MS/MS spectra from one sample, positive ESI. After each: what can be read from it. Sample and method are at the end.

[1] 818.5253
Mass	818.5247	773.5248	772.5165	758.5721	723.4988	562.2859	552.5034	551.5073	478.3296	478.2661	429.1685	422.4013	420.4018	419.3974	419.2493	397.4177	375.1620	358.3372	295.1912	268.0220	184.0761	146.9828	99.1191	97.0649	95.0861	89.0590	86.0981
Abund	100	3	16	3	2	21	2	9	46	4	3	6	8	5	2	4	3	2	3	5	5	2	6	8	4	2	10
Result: Mass differences fit CH2O2 to 772.5165. Formula: undetermined. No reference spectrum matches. Elutes at 17.8 min.

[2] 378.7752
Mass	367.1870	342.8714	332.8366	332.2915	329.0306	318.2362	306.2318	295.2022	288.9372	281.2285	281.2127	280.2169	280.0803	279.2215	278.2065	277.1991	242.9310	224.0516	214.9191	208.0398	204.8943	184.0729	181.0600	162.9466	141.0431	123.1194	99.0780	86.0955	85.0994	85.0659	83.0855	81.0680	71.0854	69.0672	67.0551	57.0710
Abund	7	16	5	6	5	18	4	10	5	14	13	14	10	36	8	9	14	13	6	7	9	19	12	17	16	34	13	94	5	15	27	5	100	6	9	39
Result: Formula: undetermined. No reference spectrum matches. Elutes at 18.0 min.

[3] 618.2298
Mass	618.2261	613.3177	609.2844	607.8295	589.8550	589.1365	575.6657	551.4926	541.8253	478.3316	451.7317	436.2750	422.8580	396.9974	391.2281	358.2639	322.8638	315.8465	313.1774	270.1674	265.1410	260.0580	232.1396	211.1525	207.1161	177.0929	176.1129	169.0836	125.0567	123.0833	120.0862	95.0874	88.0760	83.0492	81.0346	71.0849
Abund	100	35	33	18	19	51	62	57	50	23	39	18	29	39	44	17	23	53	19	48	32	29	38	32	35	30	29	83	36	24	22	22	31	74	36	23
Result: Formula: undetermined. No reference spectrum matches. Elutes at 18.0 min.

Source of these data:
Sample origin: Mus musculus
Acquired on: 6545 Q-TOF LC/MS
Extract: chloroform-methanol-water (1:3:1)
Treatment: ARDS, LPS
Latitude and longitude as deposited: 40.00 N, 83.02 W
Health: ARDS
Material: bronchoalveolar lavage fluid
Study: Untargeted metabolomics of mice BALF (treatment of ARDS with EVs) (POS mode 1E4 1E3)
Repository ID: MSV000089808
